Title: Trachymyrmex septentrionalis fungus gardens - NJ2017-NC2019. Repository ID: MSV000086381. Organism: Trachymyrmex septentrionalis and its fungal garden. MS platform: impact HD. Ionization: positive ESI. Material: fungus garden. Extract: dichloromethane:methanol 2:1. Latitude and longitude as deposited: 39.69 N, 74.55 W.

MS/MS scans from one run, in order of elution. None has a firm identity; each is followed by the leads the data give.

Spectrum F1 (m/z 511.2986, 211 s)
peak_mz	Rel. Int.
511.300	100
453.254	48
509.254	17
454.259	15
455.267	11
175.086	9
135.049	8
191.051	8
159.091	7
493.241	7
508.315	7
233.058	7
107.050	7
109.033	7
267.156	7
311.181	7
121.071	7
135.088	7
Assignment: No confident formula. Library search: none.

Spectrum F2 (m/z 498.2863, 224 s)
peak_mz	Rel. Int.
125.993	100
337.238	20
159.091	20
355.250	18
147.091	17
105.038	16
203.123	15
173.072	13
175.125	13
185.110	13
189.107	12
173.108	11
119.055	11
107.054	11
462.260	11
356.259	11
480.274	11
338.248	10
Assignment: Precursor loses H2O to 480.274. Low-mass fragments fit 147.091 C9H11N2+. No confident formula. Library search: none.

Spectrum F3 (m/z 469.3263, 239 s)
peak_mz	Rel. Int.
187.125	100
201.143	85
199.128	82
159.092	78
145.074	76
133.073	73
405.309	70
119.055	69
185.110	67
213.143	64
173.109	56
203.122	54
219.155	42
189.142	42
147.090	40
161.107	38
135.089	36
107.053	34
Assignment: Precursor loses CH2O2 + H2O to 405.309. Low-mass fragments fit 161.107 C10H13N2+, 159.092 C10H11N2+. No confident formula. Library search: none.
